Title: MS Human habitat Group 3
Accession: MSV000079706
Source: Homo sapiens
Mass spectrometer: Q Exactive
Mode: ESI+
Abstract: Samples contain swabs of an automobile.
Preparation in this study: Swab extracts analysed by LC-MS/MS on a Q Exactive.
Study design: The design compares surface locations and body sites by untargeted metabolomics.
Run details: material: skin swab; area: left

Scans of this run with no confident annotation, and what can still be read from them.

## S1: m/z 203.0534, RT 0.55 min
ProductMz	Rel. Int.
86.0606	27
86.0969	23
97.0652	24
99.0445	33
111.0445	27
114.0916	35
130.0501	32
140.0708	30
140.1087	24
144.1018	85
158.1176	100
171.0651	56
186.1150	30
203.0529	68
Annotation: Low-mass fragments fit 130.0501 C5H8NO3+.

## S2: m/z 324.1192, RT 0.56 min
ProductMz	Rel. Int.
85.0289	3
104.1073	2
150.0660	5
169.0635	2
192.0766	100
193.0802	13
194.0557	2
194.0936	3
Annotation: Neutral losses: C5H8O4 to 192.0766. Tentative formulas, best first: C14H18N3O6+ (score 0.55, explains 83%). The first would be C14H17N3O6 as [M+H]+. Under C14H18N3O6+: fragment formulas: 192.0766 C9H10N3O2+, 150.0660 C7H8N3O+.

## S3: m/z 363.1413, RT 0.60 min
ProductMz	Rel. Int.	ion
85.0296	2
87.0451	3
89.0603	50	C4H9O2+
98.9854	2
125.0000	21	C2H6O4P+
133.0860	35
167.0702	100	C9H11O3+
168.0758	7
169.0260	8	C4H10O5P+
177.1146	6
203.0552	7
213.0550	4
239.1487	14	C10H23O6+
319.1176	3
Annotation: Likely formula C12H27O10P ([M+H]+, ion C12H28O10P+). Likely class: Organic phosphoric acids and derivatives. (p = 0.83).
Chance of each structure for C12H27O10P [M+H]+: hexaethylene glycol monophosphate, O=P(O)(O)OCCOCCOCCOCCOCCOCCO: 0.45; bis[2-[2-(2-hydroxyethoxy)ethoxy]ethyl] hydrogen phosphate, O=P(O)(OCCOCCOCCO)OCCOCCOCCO: 0.04; not listed: 0.51

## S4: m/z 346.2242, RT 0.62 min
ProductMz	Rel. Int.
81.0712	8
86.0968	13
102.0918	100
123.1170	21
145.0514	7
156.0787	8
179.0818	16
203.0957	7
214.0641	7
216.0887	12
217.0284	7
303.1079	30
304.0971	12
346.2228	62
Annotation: Low-mass fragments fit 145.0514 C7H5N4+, 123.1170 C9H15+, 102.0918 C5H12NO+, 86.0968 C5H12N+.

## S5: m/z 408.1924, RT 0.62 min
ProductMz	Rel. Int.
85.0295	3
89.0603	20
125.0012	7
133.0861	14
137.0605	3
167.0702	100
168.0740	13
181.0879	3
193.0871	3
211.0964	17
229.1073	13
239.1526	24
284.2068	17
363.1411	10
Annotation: Low-mass fragments fit 89.0603 C4H9O2+.

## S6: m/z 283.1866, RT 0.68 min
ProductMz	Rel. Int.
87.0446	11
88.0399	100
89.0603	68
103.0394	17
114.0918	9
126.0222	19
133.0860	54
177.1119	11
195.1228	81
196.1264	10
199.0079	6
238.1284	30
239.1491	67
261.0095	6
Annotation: Neutral losses: C2H7N to 238.1284. Low-mass fragments fit 103.0394 C4H7O3+, 89.0603 C4H9O2+, 87.0446 C4H7O2+. Tentative formulas, best first: C11H27N2O6+ (score 0.16, explains 73%).

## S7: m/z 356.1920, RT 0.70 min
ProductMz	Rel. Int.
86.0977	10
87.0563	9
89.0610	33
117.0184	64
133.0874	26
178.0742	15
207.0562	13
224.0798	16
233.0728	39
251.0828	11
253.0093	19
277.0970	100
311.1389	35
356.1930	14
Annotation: Best ion formula, uncertain: C14H30NO9+. This scan alone may not settle the call. Much of the strong signal is not assigned to this ion.

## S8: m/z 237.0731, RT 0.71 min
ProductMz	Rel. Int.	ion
88.0399	30
89.0602	80	C4H9O2+
97.0054	9
103.0394	71	C4H7O3+
107.0706	6	C4H11O3+
121.0499	6	C4H9O4+
133.0860	45
151.0962	6
165.0759	7	C6H13O5+ loss of C4HNa
177.0766	7	C7H13O5+ loss of C3HNa
177.1123	8
181.0477	5	C7H10NaO4+ loss of C3H4O
195.0785	20
195.1228	100
Annotation: Best ion formula, uncertain: C10H14NaO5+. Another ion of the same compound would help confirm this. (p = 0.56)

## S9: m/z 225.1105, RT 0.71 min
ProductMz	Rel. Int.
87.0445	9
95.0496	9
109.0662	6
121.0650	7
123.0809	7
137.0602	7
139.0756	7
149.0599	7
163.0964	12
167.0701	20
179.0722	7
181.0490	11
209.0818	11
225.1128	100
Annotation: Best ion formula, uncertain: C12H17O4+.

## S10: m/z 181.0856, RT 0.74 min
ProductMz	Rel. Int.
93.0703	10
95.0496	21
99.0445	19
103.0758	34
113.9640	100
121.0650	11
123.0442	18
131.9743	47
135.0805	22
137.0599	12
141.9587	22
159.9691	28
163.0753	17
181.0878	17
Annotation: Best ion formula, uncertain: C10H13O3+. Much of the strong signal is not assigned to this ion.

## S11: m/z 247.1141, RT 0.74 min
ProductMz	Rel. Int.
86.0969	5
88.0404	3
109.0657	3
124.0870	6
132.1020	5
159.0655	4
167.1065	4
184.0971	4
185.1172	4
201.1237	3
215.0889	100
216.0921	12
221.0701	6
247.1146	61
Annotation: Neutral losses: CH4O to 215.0889.

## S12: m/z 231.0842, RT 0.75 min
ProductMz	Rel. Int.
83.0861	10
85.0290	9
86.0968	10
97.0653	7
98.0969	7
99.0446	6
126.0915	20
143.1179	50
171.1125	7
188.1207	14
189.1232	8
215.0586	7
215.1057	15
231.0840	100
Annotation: Low-mass fragments fit 126.0915 C7H12NO+.

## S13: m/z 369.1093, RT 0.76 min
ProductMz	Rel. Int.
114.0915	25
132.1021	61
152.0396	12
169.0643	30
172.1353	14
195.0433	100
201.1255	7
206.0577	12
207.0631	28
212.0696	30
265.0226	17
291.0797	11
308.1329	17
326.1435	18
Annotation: Low-mass fragments fit 132.1021 C6H14NO2+, 114.0915 C6H12NO+.

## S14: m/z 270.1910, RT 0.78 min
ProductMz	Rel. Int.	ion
87.0446	64	C4H7O2+
89.0603	59	C4H9O2+
103.0394	100	C4H7O3+
121.0861	22	C5H13O3+
131.0704	25	C6H11O3+
133.0859	51
147.0653	12	C6H11O4+
175.0965	68	C8H15O4+ loss of C3H13NO2
197.1648	17
207.1228	37	C9H19O5+ loss of C2H9NO
231.0314	13
235.1176	27
247.0266	12
253.1282	43
Annotation: Likely formula C11H24O6 ([M+NH4]+, ion C11H28NO6+). (p = 0.79)

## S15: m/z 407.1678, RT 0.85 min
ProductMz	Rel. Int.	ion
89.0602	42	C4H9O2+
98.9855	4
125.0000	21	C2H6O4P+
133.0860	29
167.0500	3
167.0703	100	C9H11O3+
168.0761	6
169.0262	7	C4H10O5P+
177.1125	5
193.0865	5	C11H13O3+
211.0962	17	C11H15O4+
229.1072	11	C11H17O5+
263.0279	4
407.1673	13	C14H32O11P+ (precursor)
Annotation: Likely formula C14H31O11P ([M+H]+, ion C14H32O11P+). (p = 0.71).
Chance of each structure for C14H31O11P [M+H]+: O=P(O)(O)OCCOCCOCCOCCOCCOCCOCCO (in silico): 0.20; not listed: 0.80

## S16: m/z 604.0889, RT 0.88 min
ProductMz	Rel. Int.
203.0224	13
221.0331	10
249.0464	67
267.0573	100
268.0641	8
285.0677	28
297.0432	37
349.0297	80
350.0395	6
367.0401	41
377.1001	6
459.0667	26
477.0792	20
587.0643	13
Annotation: Neutral losses: NH3 to 587.0643. Tentative formulas, best first: C28H23NNaO11S+ (score 0.13, explains 96%).

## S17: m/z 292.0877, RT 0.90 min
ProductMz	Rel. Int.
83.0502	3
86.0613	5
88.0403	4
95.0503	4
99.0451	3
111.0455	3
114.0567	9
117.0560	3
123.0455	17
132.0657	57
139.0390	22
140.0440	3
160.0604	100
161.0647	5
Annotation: Not annotated.

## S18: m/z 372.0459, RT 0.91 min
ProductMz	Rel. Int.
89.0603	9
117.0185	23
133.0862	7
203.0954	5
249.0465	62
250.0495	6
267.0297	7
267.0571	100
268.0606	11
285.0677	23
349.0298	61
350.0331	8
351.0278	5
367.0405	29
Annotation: Low-mass fragments fit 117.0185 C4H5O4+, 89.0603 C4H9O2+.

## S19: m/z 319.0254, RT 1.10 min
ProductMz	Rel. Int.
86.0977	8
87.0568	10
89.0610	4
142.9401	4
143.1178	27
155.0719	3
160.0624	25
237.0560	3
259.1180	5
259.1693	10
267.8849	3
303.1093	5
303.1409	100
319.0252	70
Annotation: Low-mass fragments fit 160.0624 C7H6N5+.

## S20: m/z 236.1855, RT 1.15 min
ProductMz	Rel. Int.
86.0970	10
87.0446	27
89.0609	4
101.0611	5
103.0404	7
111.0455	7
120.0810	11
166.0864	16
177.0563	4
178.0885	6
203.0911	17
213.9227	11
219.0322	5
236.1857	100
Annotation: Best ion formula, uncertain: C11H26NO4+. This scan alone may not settle the call.

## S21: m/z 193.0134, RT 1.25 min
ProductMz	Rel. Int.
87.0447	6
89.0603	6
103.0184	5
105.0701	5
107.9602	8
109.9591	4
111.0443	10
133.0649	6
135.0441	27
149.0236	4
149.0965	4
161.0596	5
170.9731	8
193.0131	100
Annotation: Neutral losses: CO2 to 149.0236.

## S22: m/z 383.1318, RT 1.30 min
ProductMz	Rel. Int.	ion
140.0685	3
170.9978	2
176.0467	3	C10H8O3+•
177.0686	2
183.1153	7
186.1145	2
192.8506	2
220.0701	12	C10H13NaO4+•
221.0783	16	C10H14NaO4+
239.7434	2
252.1361	2	C14H20O4+•
305.1630	7
383.1312	100	C16H24NaO9+ (precursor)
Annotation: Best ion formula, uncertain: C16H24NaO9+. This scan alone may not settle the call. (p = 0.67)

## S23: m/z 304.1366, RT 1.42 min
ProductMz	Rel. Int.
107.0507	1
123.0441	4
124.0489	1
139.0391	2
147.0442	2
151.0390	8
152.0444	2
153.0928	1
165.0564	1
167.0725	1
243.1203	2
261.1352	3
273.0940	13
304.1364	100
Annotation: Neutral losses: CH5N to 273.0940. Low-mass fragments fit 123.0441 C7H7O2+.

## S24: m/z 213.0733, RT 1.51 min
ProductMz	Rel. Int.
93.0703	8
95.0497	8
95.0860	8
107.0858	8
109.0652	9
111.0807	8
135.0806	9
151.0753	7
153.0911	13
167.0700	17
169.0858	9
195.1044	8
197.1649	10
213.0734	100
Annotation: Best ion formula, uncertain: C8H14NaO5+. Another ion of the same compound would help confirm this.

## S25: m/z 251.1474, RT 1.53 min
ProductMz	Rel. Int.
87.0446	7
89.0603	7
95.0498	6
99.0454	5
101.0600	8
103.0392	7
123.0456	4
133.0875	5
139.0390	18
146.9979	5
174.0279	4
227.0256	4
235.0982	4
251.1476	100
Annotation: Ion formula C10H20N4NaO2+; adduct and structure open. Another ion of the same compound would help confirm this.

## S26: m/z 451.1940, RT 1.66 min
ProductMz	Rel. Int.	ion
89.0602	85	C4H9O2+
123.0442	37	C7H7O2+
125.0000	100	C2H6O4P+
133.0860	50
139.0390	69	C7H7O3+
147.0441	9	C9H7O2+
165.0541	11	C9H9O3+
169.0260	38	C4H10O5P+
177.1122	13
272.0576	11
291.0861	14
327.2001	12
331.1724	34
451.2007	42
Annotation: Likely formula C16H35O12P ([M+H]+, ion C16H36O12P+). (p = 0.75).
Chance of each structure for C16H35O12P [M+H]+: O=P(O)(O)OCCOCCOCCOCCOCCOCCOCCOCCO (in silico): 0.17; not listed: 0.83

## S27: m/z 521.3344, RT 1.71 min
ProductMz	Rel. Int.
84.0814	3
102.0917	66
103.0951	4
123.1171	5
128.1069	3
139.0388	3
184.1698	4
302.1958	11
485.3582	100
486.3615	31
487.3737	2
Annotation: Neutral losses: HCl to 485.3582. Low-mass fragments fit 123.1171 C9H15+, 102.0917 C5H12NO+.

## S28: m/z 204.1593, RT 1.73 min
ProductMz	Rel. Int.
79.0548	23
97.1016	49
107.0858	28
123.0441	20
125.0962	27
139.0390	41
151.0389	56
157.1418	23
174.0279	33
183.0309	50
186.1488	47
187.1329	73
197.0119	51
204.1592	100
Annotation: Likely formula C10H21NO3 ([M+H]+, ion C10H22NO3+).

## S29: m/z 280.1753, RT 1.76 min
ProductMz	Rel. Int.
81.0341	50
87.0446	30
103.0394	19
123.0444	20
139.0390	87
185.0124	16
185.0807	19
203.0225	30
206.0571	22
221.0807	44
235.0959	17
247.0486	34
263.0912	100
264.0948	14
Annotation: Low-mass fragments fit 103.0394 C4H7O3+, 87.0446 C4H7O2+, 81.0341 C5H5O+.
